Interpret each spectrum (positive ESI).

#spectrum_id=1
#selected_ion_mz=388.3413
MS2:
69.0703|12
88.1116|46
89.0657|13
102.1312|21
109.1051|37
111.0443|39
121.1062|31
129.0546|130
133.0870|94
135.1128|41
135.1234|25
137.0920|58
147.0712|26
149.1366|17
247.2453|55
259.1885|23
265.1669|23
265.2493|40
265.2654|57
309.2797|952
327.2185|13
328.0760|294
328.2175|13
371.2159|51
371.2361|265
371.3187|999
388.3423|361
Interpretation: Best ion formula, uncertain: C22H46NO4+. tR 3.5 min.

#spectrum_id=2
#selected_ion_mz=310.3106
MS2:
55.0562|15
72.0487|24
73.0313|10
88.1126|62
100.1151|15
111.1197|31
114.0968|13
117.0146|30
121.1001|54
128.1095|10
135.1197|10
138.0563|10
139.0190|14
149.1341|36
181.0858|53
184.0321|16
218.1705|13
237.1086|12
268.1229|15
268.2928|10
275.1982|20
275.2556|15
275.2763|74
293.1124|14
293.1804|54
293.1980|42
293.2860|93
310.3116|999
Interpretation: Best ion formula, uncertain: C20H40NO+. This scan alone may not settle the call. tR 3.6 min.

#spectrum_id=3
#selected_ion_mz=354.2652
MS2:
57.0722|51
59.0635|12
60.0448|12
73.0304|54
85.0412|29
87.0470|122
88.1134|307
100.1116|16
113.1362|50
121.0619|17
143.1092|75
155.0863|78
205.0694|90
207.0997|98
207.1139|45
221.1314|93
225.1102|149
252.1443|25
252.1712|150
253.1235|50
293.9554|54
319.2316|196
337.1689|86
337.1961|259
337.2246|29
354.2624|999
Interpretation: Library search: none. Formula: undetermined. Low-mass fragments fit 100.1116 C6H14N+. tR 3.6 min.

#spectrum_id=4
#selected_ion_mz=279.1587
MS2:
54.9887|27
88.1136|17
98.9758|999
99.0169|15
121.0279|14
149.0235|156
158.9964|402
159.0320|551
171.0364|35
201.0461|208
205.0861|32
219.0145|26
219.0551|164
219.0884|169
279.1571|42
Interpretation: Reads as calcium adduct ion (CaC10H27N2O4+). Confidence 0.73. tR 3.6 min.

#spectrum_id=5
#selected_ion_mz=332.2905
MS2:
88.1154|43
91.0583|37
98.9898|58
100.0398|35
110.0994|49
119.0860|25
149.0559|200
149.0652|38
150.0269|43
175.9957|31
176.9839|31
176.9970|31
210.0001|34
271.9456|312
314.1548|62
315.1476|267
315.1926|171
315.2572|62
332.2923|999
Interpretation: Best ion formula, uncertain: C20H39NNaO+. Another ion of the same compound would help confirm this. tR 3.6 min.

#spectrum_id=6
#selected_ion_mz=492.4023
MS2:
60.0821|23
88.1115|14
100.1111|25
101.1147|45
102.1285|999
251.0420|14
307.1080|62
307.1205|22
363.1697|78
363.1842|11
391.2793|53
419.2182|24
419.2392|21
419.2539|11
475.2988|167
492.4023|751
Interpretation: Best ion formula, uncertain: C30H54NO4+. This scan alone may not settle the call. Confidence 0.77. tR 3.6 min.

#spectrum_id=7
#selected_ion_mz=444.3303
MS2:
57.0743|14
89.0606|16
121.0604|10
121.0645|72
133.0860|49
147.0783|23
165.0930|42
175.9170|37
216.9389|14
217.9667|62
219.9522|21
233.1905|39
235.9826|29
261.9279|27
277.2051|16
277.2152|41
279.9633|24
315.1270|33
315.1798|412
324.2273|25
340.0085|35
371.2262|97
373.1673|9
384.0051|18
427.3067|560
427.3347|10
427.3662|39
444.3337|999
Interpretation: [M+NH4]+ of C24H42O6; best candidate, uncertain: CC(C)(C)CC(C)(C)c1ccc(OCCOCCOCCOCCOCCO)cc1. Class: Benzene and substituted derivatives. This scan alone may not settle the call. Confidence 0.69. tR 3.8 min.
Assigned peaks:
- 121.0645 = C8H9O+
- 233.1905 = C16H25O+
- 315.1798 = C16H27O6+ (loss of C8H19N)
- 427.3067 = C24H43O6+ (loss of NH3)
- 444.3337 = C24H46NO6+ (precursor)
Ranked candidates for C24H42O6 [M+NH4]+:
- CC(C)(C)CC(C)(C)c1ccc(OCCOCCOCCOCCOCCO)cc1, p=0.69
- CCCCCC(C)(C)c1ccc(OCCOCCOCCOCCOCCO)cc1, p=0.03
- other, p=0.28

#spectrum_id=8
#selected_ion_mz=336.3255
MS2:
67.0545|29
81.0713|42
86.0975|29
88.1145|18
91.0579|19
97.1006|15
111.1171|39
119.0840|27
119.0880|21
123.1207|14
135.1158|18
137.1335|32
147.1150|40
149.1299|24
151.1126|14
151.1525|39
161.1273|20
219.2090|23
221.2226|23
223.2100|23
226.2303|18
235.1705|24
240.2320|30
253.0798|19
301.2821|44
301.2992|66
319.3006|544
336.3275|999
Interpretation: Best ion formula, uncertain: C22H42NO+. Confidence 0.80. tR 3.8 min.
Assigned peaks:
- 67.0545 = C5H7+
- 111.1171 = C8H15+
- 137.1335 = C10H17+ (loss of C12H25NO)
- 240.2320 = C15H30NO+ (loss of C7H12)
- 319.3006 = C22H39O+ (loss of NH3)
- 336.3275 = C22H42NO+ (precursor)

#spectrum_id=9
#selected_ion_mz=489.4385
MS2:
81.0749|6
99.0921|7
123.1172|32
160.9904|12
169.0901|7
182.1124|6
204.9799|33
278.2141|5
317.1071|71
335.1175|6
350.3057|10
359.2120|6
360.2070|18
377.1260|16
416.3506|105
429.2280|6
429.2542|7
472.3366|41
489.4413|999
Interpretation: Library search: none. Formula: undetermined. Low-mass fragments fit 123.1172 C9H15+, 99.0921 C5H11N2+. tR 4.2 min.

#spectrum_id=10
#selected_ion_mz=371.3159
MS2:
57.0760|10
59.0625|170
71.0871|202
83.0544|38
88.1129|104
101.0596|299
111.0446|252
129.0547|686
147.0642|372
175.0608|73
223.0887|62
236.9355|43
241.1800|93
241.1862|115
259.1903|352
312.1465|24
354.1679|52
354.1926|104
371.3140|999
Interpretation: Likely Di(2-ethylhexyl) adipate, CCCCC(CC)COC(=O)CCCCC(=O)OCC(CC)CCCC (C22H42O4, [M+H]+). Class: Fatty Acyls. This scan alone may not settle the call. Confidence 0.84. tR 4.2 min.
Assigned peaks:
- 101.0596 = C5H9O2+
- 111.0446 = C6H7O2+
- 129.0547 = C6H9O3+
- 241.1800 = C14H25O3+ (piece *C(=O)CCCCC(=O)OCC(CC)CCCC)
- 259.1903 = C14H27O4+ (piece *OC(=O)CCCCC(=O)OCC(CC)CCCC)
- 371.3140 = C22H43O4+ (precursor)
Ranked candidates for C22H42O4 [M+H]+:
- Di(2-ethylhexyl) adipate, CCCCC(CC)COC(=O)CCCCC(=O)OCC(CC)CCCC, p=0.84
- Dioctyl adipate, CCCCCCCCOC(=O)CCCCC(=O)OCCCCCCCC, p=0.03
- other, p=0.13

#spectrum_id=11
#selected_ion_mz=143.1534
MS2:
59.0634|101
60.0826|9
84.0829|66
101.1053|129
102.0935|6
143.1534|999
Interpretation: Best ion formula, uncertain: C8H19N2+. This spectrum alone may not be enough to confirm it. tR 4.3 min.

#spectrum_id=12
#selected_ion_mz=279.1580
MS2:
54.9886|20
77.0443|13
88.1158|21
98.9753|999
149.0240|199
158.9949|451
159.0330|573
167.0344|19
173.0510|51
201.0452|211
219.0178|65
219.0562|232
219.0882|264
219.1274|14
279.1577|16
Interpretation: Best ion formula, uncertain: C16H23O4+. May be an in-source fragment. Much of the strong signal is not assigned to this ion. tR 4.3 min.

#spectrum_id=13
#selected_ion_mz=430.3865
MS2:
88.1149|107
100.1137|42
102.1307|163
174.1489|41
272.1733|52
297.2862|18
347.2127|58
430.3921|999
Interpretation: Best ion formula, uncertain: C25H52NO4+. This scan alone may not settle the call. tR 4.3 min.

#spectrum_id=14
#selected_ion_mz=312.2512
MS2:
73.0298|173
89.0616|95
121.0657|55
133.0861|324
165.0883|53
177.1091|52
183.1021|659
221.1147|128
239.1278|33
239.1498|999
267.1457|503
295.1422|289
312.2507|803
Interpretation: Ion formula C18H34NO3+; adduct and structure open. tR 4.4 min.

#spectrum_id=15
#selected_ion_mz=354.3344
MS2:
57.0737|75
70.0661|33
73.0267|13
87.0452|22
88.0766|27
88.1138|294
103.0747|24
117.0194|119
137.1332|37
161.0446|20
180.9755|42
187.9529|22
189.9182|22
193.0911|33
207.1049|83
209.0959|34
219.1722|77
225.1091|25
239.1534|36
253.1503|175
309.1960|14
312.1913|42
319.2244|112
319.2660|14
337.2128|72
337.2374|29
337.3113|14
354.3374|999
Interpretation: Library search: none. Formula: undetermined. Low-mass fragments fit 137.1332 C10H17+, 88.0766 C4H10NO+, 70.0661 C4H8N+. tR 4.4 min.

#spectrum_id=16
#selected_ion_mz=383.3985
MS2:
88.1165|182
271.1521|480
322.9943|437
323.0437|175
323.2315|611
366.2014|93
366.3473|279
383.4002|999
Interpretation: Best ion formula, uncertain: C24H51N2O+. This scan alone may not settle the call. tR 4.4 min.

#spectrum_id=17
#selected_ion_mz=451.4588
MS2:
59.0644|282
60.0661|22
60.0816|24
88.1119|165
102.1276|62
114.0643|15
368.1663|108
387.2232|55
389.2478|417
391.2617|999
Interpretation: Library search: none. Formula: undetermined. Low-mass fragments fit 102.1276 C6H16N+, 88.1119 C5H14N+. tR 4.4 min.

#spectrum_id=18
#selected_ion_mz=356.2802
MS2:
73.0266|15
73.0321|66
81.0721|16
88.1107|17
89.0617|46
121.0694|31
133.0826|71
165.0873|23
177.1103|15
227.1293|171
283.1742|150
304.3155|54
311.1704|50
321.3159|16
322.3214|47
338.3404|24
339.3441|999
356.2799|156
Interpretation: Best ion formula, uncertain: C20H38NO4+. This scan alone may not settle the call. Much of the strong signal is not assigned to this ion. tR 4.5 min.

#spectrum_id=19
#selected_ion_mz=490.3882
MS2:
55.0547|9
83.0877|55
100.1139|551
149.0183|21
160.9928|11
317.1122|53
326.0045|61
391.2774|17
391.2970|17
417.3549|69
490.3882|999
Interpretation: Best ion formula, uncertain: C30H52NO4+. This scan alone may not settle the call. tR 4.5 min.

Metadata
Sample origin: Homo sapiens
Material: subcutaneous adipose tissue
Treatment: one hour after acute exercise
Method: QTOF positive mode
Data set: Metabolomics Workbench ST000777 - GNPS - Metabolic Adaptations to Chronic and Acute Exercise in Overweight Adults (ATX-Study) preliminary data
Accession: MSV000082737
